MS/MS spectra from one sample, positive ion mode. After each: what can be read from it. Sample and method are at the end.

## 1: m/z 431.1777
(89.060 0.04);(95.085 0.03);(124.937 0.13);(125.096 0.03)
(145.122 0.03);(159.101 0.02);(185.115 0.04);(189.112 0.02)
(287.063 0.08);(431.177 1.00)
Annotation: Small ions: 159.101 C8H15O3+, 145.122 C8H17O2+, 125.096 C8H13O+, 95.085 C7H11+, 89.060 C4H9O2+. tR 259 s.

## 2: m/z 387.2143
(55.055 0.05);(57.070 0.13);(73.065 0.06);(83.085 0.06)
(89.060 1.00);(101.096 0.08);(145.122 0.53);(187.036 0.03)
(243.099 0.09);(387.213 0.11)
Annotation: Tentatively bis[2-(2-butoxyethoxy)ethyl] hydrogen phosphate, CCCCOCCOCCOP(=O)(O)OCCOCCOCCCC (C16H35O8P, [M+H]+). tR 259 s.
Peaks:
387.213 precursor
243.099 C8H20O6P+
145.122 C8H17O2+
101.096 C6H13O+
89.060 C4H9O2+
83.085 C6H11+
73.065 C4H9O+
57.070 C4H9+
55.055 C4H7+
Ranked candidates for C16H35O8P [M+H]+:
bis[2-(2-butoxyethoxy)ethyl] hydrogen phosphate, CCCCOCCOCCOP(=O)(O)OCCOCCOCCCC (68%)
other (32%)

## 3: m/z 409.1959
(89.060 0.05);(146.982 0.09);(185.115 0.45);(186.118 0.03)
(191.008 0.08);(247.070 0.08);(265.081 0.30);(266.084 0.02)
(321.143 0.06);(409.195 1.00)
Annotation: Tentatively bis[2-(2-butoxyethoxy)ethyl] hydrogen phosphate, CCCCOCCOCCOP(=O)(O)OCCOCCOCCCC (C16H35O8P, [M+Na]+). Class: Organic phosphoric acids and derivatives. tR 259 s.
Peaks:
409.195 precursor
321.143 C12H27NaO6P+
265.081 C8H19NaO6P+
247.070 C8H17NaO5P+
191.008 C4H9NaO5P+
185.115 C8H18NaO3+
146.982 C2H5NaO4P+
89.060 C4H9O2+
Ranked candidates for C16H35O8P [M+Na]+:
bis[2-(2-butoxyethoxy)ethyl] hydrogen phosphate, CCCCOCCOCCOP(=O)(O)OCCOCCOCCCC (69%)
other (31%)

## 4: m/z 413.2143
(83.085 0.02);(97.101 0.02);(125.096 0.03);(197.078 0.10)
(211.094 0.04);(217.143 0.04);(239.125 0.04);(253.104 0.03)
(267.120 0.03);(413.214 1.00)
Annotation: C19H34NaO8+; most likely C19H34O8 as [M+Na]+. No structure assigned. tR 260 s.
Peaks:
413.214 precursor
267.120 C12H20NaO5+
253.104 C11H18NaO5+
239.125 C11H20NaO4+
217.143 C11H21O4+
211.094 C9H16NaO4+
197.078 C8H14NaO4+
125.096 C8H13O+
97.101 C7H13+
83.085 C6H11+

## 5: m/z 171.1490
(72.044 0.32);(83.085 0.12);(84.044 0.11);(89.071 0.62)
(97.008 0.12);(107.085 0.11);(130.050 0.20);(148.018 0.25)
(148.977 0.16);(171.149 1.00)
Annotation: C9H19N2O+; most likely C9H18N2O as [M+H]+. No structure assigned. A better scan would help confirm this. tR 260 s.
Peaks:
171.149 precursor
107.085 C8H11+
89.071 C3H9N2O+
84.044 C4H6NO+
83.085 C6H11+
72.044 C3H6NO+

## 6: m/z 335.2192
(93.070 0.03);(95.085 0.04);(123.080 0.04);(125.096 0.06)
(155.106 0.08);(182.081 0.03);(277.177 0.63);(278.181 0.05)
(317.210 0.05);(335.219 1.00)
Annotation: Tentative composition C18H32NaO4+. The call may need more than this one scan. tR 261 s.
Peaks:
335.219 precursor
277.177 C15H26NaO3+
155.106 C9H15O2+
125.096 C8H13O+
123.080 C8H11O+
95.085 C7H11+
93.070 C7H9+

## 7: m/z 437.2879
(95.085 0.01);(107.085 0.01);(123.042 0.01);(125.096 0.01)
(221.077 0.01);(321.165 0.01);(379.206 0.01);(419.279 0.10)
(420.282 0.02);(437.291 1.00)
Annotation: Ranked ion formulas (unconfirmed): C25H41O6+ (63% of fragment height). Under C25H41O6+: peaks explained: 419.279 C25H39O5+, 125.096 C8H13O+, 107.085 C8H11+, 95.085 C7H11+. tR 261 s.

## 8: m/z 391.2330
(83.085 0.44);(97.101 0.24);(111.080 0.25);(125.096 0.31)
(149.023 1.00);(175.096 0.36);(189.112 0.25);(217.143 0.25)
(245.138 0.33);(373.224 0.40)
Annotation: Tentative composition C19H35O8+. tR 262 s.
Peaks:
245.138 C12H21O5+
217.143 C11H21O4+
189.112 C9H17O4+
175.096 C8H15O4+
149.023 C8H5O3+
125.096 C8H13O+
111.080 C7H11O+
97.101 C7H13+
83.085 C6H11+

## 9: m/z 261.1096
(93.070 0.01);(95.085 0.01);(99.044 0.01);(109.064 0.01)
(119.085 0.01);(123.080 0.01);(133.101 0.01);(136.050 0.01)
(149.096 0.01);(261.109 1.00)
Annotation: C13H18NaO4+; most likely C13H18O4 as [M+Na]+. No structure assigned. tR 262 s.
Peaks:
261.109 precursor
149.096 C10H13O+
133.101 C10H13+
123.080 C8H11O+
119.085 C9H11+
109.064 C7H9O+
99.044 C5H7O2+
95.085 C7H11+
93.070 C7H9+

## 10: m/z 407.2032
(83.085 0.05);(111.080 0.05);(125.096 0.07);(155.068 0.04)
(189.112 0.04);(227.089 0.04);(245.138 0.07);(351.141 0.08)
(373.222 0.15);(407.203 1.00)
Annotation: Tentative composition C20H32NaO7+. tR 264 s.
Peaks:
407.203 precursor
351.141 C16H24NaO7+
245.138 C12H21O5+
227.089 C9H16NaO5+
189.112 C9H17O4+
155.068 C6H12NaO3+
125.096 C8H13O+
111.080 C7H11O+
83.085 C6H11+

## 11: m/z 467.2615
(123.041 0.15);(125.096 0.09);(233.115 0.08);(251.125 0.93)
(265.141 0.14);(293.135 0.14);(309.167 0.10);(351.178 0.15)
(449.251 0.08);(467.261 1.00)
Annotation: C23H40NaO8+; most likely C23H40O8 as [M+Na]+. No structure assigned. A better scan would help confirm this. tR 265 s.
Peaks:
467.261 precursor
449.251 C23H38NaO7+
351.178 C17H28NaO6+
309.167 C15H26NaO5+
293.135 C14H22NaO5+
265.141 C13H22NaO4+
251.125 C12H20NaO4+
233.115 C12H18NaO3+
125.096 C8H13O+
123.041 C5H8NaO2+

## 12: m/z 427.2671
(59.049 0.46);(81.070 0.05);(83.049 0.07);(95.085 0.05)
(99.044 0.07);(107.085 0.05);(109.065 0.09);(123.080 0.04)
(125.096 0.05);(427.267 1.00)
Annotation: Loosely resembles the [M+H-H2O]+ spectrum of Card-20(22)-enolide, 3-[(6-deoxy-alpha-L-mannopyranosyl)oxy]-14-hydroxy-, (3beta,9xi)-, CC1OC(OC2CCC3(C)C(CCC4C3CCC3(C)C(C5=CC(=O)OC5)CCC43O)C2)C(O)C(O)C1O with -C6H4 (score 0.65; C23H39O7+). Ranked ion formulas (unconfirmed): C23H39O7+ (96% of fragment height). Small ions: 125.096 C8H13O+, 123.080 C8H11O+, 109.065 C7H9O+, 107.085 C8H11+, 99.044 C5H7O2+, 95.085 C7H11+, 83.049 C5H7O+, 81.070 C6H9+, 59.049 C3H7O+. tR 267 s.

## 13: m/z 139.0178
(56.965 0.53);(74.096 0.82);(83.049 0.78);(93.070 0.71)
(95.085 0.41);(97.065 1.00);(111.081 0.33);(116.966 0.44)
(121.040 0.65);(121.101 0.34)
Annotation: Unassigned. tR 267 s.

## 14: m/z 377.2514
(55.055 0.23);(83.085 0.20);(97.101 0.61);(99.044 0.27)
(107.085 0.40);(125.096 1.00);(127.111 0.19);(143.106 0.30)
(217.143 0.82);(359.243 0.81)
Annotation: Tentative composition C19H37O7+. tR 267 s.
Peaks:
359.243 C19H35O6+
217.143 C11H21O4+
143.106 C8H15O2+
127.111 C8H15O+
125.096 C8H13O+
107.085 C8H11+
99.044 C5H7O2+
97.101 C7H13+
83.085 C6H11+
55.055 C4H7+

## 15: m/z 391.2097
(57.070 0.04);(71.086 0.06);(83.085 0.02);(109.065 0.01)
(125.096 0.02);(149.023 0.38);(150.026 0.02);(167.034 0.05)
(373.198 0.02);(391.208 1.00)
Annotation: Tentative composition C20H32NaO6+. tR 268 s.
Peaks:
391.208 precursor
373.198 C20H30NaO5+
167.034 C8H7O4+
149.023 C8H5O3+
125.096 C8H13O+
83.085 C6H11+
71.086 C5H11+
57.070 C4H9+

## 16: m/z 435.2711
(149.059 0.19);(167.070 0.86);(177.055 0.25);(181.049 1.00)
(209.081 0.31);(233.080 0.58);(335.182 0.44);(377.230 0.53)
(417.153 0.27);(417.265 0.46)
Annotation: Ranked ion formulas (unconfirmed): C23H40NaO6+ (88% of fragment height). tR 268 s.

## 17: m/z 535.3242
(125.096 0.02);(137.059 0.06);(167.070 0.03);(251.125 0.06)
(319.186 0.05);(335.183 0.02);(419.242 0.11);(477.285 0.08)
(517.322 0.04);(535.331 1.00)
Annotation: Small ions: 125.096 C8H13O+. tR 269 s.

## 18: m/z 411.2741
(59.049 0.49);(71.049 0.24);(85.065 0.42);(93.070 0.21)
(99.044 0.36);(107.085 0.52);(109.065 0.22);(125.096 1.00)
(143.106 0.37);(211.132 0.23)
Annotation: C23H39O6+; most likely C23H38O6 as [M+H]+. No structure assigned. tR 269 s.
Peaks:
211.132 C12H19O3+
143.106 C8H15O2+
125.096 C8H13O+
109.065 C7H9O+
107.085 C8H11+
99.044 C5H7O2+
93.070 C7H9+
85.065 C5H9O+
71.049 C4H7O+
59.049 C3H7O+

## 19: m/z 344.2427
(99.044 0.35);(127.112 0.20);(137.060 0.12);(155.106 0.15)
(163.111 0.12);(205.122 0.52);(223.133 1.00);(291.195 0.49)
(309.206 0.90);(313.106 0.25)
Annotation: C18H34NO5+; most likely C18H30O5 as [M+NH4]+. No structure assigned. tR 270 s.
Peaks:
309.206 C18H29O4+
291.195 C18H27O3+
163.111 C11H15O+
155.106 C9H15O2+
137.060 C8H9O2+
127.112 C8H15O+
99.044 C5H7O2+

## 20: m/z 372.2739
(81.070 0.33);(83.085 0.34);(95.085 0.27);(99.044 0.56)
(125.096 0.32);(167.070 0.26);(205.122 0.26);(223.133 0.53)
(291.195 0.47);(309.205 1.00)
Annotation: C20H38NO5+; most likely C20H34O5 as [M+NH4]+. No structure assigned. tR 270 s.
Peaks:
309.205 C18H29O4+
291.195 C18H27O3+
167.070 C9H11O3+
125.096 C8H13O+
99.044 C5H7O2+
95.085 C7H11+
83.085 C6H11+
81.070 C6H9+

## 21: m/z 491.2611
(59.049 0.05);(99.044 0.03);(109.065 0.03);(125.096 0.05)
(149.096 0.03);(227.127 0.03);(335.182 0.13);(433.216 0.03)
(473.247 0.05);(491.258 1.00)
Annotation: Small ions: 149.096 C10H13O+, 125.096 C8H13O+, 109.065 C7H9O+, 99.044 C5H7O2+, 59.049 C3H7O+. tR 271 s.

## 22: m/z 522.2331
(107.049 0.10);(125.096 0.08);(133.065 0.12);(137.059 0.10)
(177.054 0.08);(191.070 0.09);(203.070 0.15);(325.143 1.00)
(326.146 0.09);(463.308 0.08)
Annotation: C26H36NO10+; most likely C26H32O10 as [M+NH4]+. No structure assigned. tR 272 s.
Peaks:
325.143 C20H21O4+
203.070 C12H11O3+
191.070 C11H11O3+
177.054 C10H9O3+
137.059 C8H9O2+
133.065 C9H9O+
125.096 C8H13O+
107.049 C7H7O+
Ranked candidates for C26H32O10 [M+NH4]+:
Myricatomentoside I, COc1c2ccc(c1OC1OC(CO)C(O)C(O)C1O)CCCCC(=O)CCc1ccc(O)c(c1)O2 (14%)
COc1cc2ccc1Oc1cc(ccc1O)CCC(OC1OC(CO)C(O)C(O)C1O)CC(=O)CC2 (6%)
other (80%)

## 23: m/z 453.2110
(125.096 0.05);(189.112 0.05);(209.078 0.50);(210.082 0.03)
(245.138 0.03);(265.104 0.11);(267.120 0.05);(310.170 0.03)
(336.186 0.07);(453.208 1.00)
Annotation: Tentative composition C21H34NaO9+. tR 272 s.
Peaks:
453.208 precursor
267.120 C12H20NaO5+
265.104 C12H18NaO5+
245.138 C12H21O5+
209.078 C9H14NaO4+
189.112 C9H17O4+
125.096 C8H13O+

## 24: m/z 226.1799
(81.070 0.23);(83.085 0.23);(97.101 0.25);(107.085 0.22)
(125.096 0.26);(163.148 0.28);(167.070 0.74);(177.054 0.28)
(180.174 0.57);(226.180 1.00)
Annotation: Tentative composition C13H24NO2+. tR 272 s.
Peaks:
226.180 precursor
180.174 C12H22N+
163.148 C12H19+
125.096 C8H13O+
107.085 C8H11+
97.101 C7H13+
83.085 C6H11+
81.070 C6H9+

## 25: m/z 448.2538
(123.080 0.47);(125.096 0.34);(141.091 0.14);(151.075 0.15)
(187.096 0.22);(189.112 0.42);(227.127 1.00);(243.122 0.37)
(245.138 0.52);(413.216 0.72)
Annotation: Tentative composition C21H38NO9+. tR 272 s.
Peaks:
413.216 C21H33O8+
245.138 C12H21O5+
243.122 C12H19O5+
227.127 C12H19O4+
189.112 C9H17O4+
187.096 C9H15O4+
151.075 C9H11O2+
141.091 C8H13O2+
125.096 C8H13O+
123.080 C8H11O+

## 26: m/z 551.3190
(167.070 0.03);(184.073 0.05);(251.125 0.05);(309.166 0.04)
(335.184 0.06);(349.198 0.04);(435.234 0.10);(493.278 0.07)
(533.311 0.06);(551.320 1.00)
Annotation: No confident match or formula. tR 273 s.

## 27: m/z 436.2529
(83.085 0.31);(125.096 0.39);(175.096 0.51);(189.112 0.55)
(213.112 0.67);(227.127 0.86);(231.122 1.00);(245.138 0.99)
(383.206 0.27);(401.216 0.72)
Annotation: Tentative composition C20H38NO9+. tR 273 s.
Peaks:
401.216 C20H33O8+
383.206 C20H31O7+
245.138 C12H21O5+
231.122 C11H19O5+
227.127 C12H19O4+
213.112 C11H17O4+
189.112 C9H17O4+
175.096 C8H15O4+
125.096 C8H13O+
83.085 C6H11+

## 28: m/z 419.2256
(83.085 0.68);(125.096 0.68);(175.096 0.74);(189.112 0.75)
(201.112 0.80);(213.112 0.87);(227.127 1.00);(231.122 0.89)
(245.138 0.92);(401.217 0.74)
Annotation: Tentative composition C20H35O9+. tR 273 s.
Peaks:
401.217 C20H33O8+
245.138 C12H21O5+
231.122 C11H19O5+
227.127 C12H19O4+
213.112 C11H17O4+
201.112 C10H17O4+
189.112 C9H17O4+
175.096 C8H15O4+
125.096 C8H13O+
83.085 C6H11+

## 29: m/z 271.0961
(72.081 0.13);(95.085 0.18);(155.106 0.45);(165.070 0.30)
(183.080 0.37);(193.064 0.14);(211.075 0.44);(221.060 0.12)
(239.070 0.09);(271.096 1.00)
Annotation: C16H15O4+; most likely C16H14O4 as [M+H]+. No structure assigned. tR 274 s.
Peaks:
271.096 precursor
239.070 C15H11O3+
221.060 C15H9O2+
211.075 C14H11O2+
193.064 C14H9O+
183.080 C13H11O+
165.070 C13H9+

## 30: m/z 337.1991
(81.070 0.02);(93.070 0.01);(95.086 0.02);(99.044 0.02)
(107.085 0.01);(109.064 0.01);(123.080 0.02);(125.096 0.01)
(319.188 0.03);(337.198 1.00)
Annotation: Ranked ion formulas (unconfirmed): C17H30NaO5+ (86% of fragment height). Mass differences fit H2O to 319.188. Small ions: 125.096 C8H13O+, 123.080 C8H11O+, 109.064 C7H9O+, 107.085 C8H11+, 99.044 C5H7O2+, 95.086 C7H11+, 93.070 C7H9+, 81.070 C6H9+. tR 275 s.

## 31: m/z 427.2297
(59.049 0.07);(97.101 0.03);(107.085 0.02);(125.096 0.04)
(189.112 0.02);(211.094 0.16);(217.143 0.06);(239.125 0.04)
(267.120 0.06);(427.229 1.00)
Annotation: Tentative composition C20H36NaO8+. tR 275 s.
Peaks:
427.229 precursor
267.120 C12H20NaO5+
239.125 C11H20NaO4+
217.143 C11H21O4+
211.094 C9H16NaO4+
189.112 C9H17O4+
125.096 C8H13O+
107.085 C8H11+
97.101 C7H13+
59.049 C3H7O+

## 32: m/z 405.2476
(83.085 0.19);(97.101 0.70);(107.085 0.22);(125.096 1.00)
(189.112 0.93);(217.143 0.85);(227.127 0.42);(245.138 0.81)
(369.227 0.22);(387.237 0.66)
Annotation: Tentative composition C20H37O8+. tR 276 s.
Peaks:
387.237 C20H35O7+
369.227 C20H33O6+
245.138 C12H21O5+
227.127 C12H19O4+
217.143 C11H21O4+
189.112 C9H17O4+
125.096 C8H13O+
107.085 C8H11+
97.101 C7H13+
83.085 C6H11+

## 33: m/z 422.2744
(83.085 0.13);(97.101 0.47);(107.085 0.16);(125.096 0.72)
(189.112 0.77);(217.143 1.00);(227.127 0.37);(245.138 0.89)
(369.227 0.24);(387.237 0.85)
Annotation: Tentative composition C20H40NO8+. tR 277 s.
Peaks:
387.237 C20H35O7+
369.227 C20H33O6+
245.138 C12H21O5+
227.127 C12H19O4+
217.143 C11H21O4+
189.112 C9H17O4+
125.096 C8H13O+
107.085 C8H11+
97.101 C7H13+
83.085 C6H11+

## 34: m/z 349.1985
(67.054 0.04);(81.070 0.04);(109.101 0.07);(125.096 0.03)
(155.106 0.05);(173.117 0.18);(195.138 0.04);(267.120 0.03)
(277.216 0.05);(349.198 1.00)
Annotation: Tentative composition C18H30NaO5+. tR 277 s.
Peaks:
349.198 precursor
267.120 C12H20NaO5+
195.138 C12H19O2+
173.117 C9H17O3+
155.106 C9H15O2+
125.096 C8H13O+
109.101 C8H13+
81.070 C6H9+
67.054 C5H7+

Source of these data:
Source given for the study: built environment
Instrument: Q Exactive
Preparation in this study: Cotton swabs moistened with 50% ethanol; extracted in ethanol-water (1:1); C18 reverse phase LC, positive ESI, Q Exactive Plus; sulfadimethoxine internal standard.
Sample metadata: extract: 50% ethanol; surface location: floor_by_exit; material: vinyl surface swab; setting: office building; method: C18 positive ESI Q Exactive Plus
Study: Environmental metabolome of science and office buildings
